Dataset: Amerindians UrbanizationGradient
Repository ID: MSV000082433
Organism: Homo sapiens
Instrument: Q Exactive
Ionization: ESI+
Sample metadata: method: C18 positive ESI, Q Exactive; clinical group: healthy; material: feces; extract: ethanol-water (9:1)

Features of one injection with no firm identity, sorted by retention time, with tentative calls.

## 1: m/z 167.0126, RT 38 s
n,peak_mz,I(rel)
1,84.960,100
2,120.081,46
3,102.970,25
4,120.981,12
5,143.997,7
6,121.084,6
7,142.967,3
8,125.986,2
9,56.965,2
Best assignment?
Probably not a sample metabolite as such: calcium adduct ion, CaC5H7N2O2+. Confidence 0.86.

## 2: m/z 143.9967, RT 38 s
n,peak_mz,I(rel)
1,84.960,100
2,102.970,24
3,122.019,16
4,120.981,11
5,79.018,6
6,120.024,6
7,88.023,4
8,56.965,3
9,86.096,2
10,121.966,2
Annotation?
Reads as inorganic or metal-containing ion. Confidence 0.80.

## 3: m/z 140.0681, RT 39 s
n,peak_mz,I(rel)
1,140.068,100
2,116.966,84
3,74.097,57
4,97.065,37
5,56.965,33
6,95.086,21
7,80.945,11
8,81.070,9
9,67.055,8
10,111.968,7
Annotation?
Best ion formula, uncertain: C5H11NNaO2+. This spectrum alone may not be enough to confirm it. Some main peaks are unassigned, so the spectrum may be mixed.

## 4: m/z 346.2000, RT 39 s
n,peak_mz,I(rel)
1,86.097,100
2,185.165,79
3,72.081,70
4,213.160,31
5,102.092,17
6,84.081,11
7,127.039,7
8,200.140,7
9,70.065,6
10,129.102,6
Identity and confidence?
Fragments with one fitting formula: 129.102 C6H13N2O+, 102.092 C5H12NO+, 86.097 C5H12N+, 84.081 C5H10N+, 72.081 C4H10N+, 70.065 C4H8N+. Commonly read as 86.097 (leucine or isoleucine immonium), though other structures fit. No confident formula. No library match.

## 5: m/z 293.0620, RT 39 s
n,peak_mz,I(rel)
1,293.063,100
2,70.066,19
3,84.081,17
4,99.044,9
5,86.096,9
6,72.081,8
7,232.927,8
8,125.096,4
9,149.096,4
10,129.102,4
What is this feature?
Fragments with one fitting formula: 86.096 C5H12N+, 84.081 C5H10N+, 72.081 C4H10N+, 70.066 C4H8N+. Commonly read as 86.096 (leucine or isoleucine immonium), 84.081 (lysine or pipecolate immonium), 70.066 (proline immonium), though other structures fit. Ranked ion formulas (unconfirmed): C10H17N2O4S2+ 0.17; C9H13N2O9+ 0.11. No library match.

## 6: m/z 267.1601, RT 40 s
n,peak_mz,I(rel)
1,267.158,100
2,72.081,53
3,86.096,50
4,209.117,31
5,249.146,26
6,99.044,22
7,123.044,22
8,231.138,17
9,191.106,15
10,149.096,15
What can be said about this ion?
Mass differences fit 2 H2O to 231.138. Fragments with one fitting formula: 123.044 C7H7O2+, 86.096 C5H12N+, 72.081 C4H10N+. Commonly read as 86.096 (leucine or isoleucine immonium), though other structures fit. No confident formula. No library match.

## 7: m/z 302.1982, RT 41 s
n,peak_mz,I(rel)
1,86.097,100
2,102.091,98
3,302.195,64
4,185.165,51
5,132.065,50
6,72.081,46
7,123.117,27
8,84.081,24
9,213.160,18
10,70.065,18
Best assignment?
Fragments with one fitting formula: 123.117 C9H15+, 102.091 C5H12NO+, 86.097 C5H12N+, 84.081 C5H10N+, 72.081 C4H10N+, 70.065 C4H8N+. Commonly read as 86.097 (leucine or isoleucine immonium), 84.081 (lysine or pipecolate immonium), 70.065 (proline immonium), though other structures fit. No confident formula. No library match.

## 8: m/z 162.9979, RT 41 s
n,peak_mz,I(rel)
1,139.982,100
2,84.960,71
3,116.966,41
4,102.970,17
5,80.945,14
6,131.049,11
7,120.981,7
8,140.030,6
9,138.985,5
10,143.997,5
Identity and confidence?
Reads as inorganic or metal-containing ion. A better scan would help confirm this. Confidence 0.78.

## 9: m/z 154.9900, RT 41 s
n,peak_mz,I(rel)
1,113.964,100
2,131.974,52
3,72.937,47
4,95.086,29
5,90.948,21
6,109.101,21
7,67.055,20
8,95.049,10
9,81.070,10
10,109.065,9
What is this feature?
Probably not a sample metabolite as such: iron adduct ion, FeC4H7N2O+. Confidence 0.95.

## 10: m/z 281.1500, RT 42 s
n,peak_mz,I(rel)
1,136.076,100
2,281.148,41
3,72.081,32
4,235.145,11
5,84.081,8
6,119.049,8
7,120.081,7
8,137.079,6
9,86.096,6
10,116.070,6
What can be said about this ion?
Mass differences fit CH2O2 to 235.145. [M+H]+ of C14H20N2O4; a weak lead is Val-Tyr, CC(C)C(N)C(=O)NC(Cc1ccc(O)cc1)C(=O)O or something close to it. Likely class: Carboxylic acids and derivatives. Confidence 0.66.
Chance of each structure for C14H20N2O4 [M+H]+: Val-Tyr, CC(C)C(N)C(=O)NC(Cc1ccc(O)cc1)C(=O)O 0.21 | Tyrosyl-Valine, CC(C)C(NC(=O)C(N)Cc1ccc(O)cc1)C(=O)O 0.05 | not listed 0.74

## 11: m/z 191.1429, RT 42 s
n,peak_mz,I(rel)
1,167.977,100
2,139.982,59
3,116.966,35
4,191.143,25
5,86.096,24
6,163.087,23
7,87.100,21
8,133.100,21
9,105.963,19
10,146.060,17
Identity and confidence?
Fragments with one fitting formula: 133.100 C10H13+. No confident formula. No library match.

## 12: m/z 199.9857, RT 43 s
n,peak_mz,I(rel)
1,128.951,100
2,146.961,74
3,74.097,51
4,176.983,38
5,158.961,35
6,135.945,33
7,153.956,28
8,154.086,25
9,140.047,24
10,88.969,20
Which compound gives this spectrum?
Reads as inorganic or metal-containing ion. Confidence 0.80.

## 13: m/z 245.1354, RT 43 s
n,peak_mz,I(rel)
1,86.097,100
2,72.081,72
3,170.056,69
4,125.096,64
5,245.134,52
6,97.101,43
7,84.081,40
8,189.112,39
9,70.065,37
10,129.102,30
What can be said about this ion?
Fragments with one fitting formula: 170.056 C6H8N3O3+, 84.081 C5H10N+. Commonly read as 84.081 (lysine or pipecolate immonium), though other structures fit. No confident formula. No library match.

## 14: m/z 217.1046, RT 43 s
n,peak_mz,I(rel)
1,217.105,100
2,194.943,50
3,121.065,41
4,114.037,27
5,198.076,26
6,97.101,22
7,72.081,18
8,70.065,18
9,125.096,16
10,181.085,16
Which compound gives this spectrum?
Fragments with one fitting formula: 72.081 C4H10N+, 70.065 C4H8N+. Commonly read as 70.065 (proline immonium), though other structures fit. No confident formula. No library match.

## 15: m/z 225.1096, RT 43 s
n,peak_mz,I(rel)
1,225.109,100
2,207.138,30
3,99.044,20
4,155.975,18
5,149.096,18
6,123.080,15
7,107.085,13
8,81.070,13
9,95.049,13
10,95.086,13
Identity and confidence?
Fragments with one fitting formula: 99.044 C5H7O2+, 95.086 C7H11+, 81.070 C6H9+. No confident formula. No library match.

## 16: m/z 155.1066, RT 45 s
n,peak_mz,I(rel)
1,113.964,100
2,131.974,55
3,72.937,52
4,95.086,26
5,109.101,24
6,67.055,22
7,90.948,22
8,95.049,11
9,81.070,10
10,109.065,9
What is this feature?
Mass differences fit CH2O2 to 109.101, C2H4O2 to 95.086. Likely formula C9H14O2 ([M+H]+, ion C9H15O2+). Some main peaks are unassigned, so the spectrum may be mixed.

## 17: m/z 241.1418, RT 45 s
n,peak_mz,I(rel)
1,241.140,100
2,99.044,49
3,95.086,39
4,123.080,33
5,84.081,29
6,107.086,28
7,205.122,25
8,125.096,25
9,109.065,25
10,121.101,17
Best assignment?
Mass differences fit 2 H2O to 205.122. Fragments with one fitting formula: 123.080 C8H11O+, 121.101 C9H13+, 107.086 C8H11+, 95.086 C7H11+, 84.081 C5H10N+. Commonly read as 84.081 (lysine or pipecolate immonium), though other structures fit. No confident formula. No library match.

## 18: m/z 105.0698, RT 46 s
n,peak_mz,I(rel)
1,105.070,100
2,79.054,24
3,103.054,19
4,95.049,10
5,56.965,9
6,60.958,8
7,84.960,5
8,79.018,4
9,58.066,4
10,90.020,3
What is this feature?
Fragments with one fitting formula: 103.054 C8H7+, 79.054 C6H7+. No confident formula. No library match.

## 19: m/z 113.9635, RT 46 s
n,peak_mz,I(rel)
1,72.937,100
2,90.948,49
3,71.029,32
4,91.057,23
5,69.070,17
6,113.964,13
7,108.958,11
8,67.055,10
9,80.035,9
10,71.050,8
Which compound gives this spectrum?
Probably not a sample metabolite as such: iron adduct ion, FeC2H4NO+. Confidence 0.97.

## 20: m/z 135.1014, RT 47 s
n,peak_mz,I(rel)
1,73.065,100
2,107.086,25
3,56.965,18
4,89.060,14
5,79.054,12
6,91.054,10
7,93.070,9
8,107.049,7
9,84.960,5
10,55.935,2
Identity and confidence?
Mass differences fit C2H6O to 89.060. [M+H]+ of C6H14O3; best candidate, uncertain: 2-(2-Ethoxyethoxy)ethanol, CCOCCOCCO. Likely class: Organooxygen compounds. A better scan would help confirm this. Confidence 0.64.
Chance of each structure for C6H14O3 [M+H]+: 2-(2-Ethoxyethoxy)ethanol, CCOCCOCCO 0.64 | 2-(1-ethoxyethoxy)ethanol, CCOC(C)OCCO 0.03 | not listed 0.33

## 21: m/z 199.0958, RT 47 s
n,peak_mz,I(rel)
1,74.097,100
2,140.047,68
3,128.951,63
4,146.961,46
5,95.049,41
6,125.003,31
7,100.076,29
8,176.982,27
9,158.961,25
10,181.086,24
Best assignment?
Mass differences fit H2O to 181.086. The ion is C10H15O4+. A better scan would help confirm this. Some main peaks are unassigned, so the spectrum may be mixed.

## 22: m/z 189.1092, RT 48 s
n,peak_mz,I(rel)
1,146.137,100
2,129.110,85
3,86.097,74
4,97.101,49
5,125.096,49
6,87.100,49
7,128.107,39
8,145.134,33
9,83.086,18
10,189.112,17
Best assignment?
Fragments with one fitting formula: 86.097 C5H12N+. Commonly read as 86.097 (leucine or isoleucine immonium), though other structures fit. No confident formula. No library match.

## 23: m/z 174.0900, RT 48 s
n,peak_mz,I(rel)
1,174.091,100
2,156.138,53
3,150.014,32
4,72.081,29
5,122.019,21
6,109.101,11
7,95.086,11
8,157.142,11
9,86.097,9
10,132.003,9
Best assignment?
Fragments with one fitting formula: 109.101 C8H13+, 95.086 C7H11+, 86.097 C5H12N+, 72.081 C4H10N+. Commonly read as 86.097 (leucine or isoleucine immonium), though other structures fit. No confident formula. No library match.

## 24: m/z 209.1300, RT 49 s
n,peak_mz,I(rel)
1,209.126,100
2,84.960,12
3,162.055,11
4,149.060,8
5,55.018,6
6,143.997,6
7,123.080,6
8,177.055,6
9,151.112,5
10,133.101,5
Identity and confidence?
Fragments with one fitting formula: 151.112 C10H15O+, 133.101 C10H13+, 55.018 C3H3O+. No confident formula. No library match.

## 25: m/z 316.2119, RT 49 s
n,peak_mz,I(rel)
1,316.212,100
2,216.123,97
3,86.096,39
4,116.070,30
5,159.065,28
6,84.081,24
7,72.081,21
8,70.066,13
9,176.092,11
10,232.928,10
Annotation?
[M+H]+ of C16H29NO5; best candidate, uncertain: COC(=O)CCC(=O)OCCN1C(C)(C)CC(O)CC1(C)C. Confidence 0.52.
Chance of each structure for C16H29NO5 [M+H]+: COC(=O)CCC(=O)OCCN1C(C)(C)CC(O)CC1(C)C 0.52 | C=C(CC(=O)OC)OOCCN1C(C)(C)CC(O)CC1(C)C 0.04 | not listed 0.44

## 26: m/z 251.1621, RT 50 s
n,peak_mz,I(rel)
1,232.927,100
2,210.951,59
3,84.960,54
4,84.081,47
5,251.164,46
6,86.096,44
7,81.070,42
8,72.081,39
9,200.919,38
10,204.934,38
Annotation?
Fragments with one fitting formula: 86.096 C5H12N+, 84.081 C5H10N+, 81.070 C6H9+, 72.081 C4H10N+. Commonly read as 86.096 (leucine or isoleucine immonium), 84.081 (lysine or pipecolate immonium), though other structures fit. No confident formula. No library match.

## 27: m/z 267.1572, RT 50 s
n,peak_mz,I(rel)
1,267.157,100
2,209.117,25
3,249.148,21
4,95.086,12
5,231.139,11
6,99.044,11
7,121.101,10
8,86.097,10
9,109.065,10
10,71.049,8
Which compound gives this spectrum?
Mass differences fit H2O to 249.148. Fragments with one fitting formula: 121.101 C9H13+, 99.044 C5H7O2+, 95.086 C7H11+, 86.097 C5H12N+, 71.049 C4H7O+. Commonly read as 86.097 (leucine or isoleucine immonium), though other structures fit. No confident formula. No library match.

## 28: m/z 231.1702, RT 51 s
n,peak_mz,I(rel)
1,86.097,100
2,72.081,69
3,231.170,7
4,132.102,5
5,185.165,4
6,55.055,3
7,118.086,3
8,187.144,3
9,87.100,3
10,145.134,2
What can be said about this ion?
[M+H]+ of C11H22N2O3; a weak lead is ValylIsoleucine, CCC(C)C(NC(=O)C(N)C(C)C)C(=O)O or something close to it. Likely class: Carboxylic acids and derivatives. Confidence 0.55.

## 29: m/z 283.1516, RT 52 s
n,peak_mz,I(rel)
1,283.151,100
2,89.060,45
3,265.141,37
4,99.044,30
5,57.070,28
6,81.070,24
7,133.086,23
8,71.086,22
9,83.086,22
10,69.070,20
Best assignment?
Mass differences fit H2O to 265.141. Fragments with one fitting formula: 89.060 C4H9O2+, 83.086 C6H11+, 81.070 C6H9+, 71.086 C5H11+, 69.070 C5H9+, 57.070 C4H9+. Commonly read as 89.060 (polyethylene glycol unit), though other structures fit. No confident formula. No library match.

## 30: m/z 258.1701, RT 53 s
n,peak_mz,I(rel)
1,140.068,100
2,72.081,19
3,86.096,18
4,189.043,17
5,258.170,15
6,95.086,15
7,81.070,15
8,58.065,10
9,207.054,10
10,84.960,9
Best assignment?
Best ion formula, uncertain: C13H24NO4+.

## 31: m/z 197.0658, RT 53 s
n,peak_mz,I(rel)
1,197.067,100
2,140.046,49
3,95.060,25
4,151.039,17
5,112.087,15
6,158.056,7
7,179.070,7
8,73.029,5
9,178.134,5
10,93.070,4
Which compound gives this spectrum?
Likely formula C7H8N4O3 ([M+H]+, ion C7H9N4O3+). A better scan would help confirm this. Confidence 0.91.
Chance of each structure for C7H8N4O3 [M+H]+: 1,7-dimethyluric acid, Cn1c(=O)[nH]c2[nH]c(=O)n(C)c2c1=O 0.14 | not listed 0.86

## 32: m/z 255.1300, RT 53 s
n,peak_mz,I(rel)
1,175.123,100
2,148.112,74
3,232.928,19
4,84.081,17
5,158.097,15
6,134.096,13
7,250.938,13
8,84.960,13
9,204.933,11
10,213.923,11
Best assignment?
Best ion formula, uncertain: C10H20N2NaO4+. This spectrum alone may not be enough to confirm it. Some main peaks are unassigned, so the spectrum may be mixed.

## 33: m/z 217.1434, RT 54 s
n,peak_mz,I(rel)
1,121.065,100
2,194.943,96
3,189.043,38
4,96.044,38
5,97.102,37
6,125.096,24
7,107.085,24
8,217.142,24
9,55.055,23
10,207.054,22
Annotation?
Fragments with one fitting formula: 125.096 C8H13O+, 97.102 C7H13+, 55.055 C4H7+. No confident formula. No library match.

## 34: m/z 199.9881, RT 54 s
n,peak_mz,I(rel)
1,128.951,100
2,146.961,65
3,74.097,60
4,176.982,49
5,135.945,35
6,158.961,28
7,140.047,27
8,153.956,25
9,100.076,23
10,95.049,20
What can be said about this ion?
Reads as inorganic or metal-containing ion. Confidence 0.80.
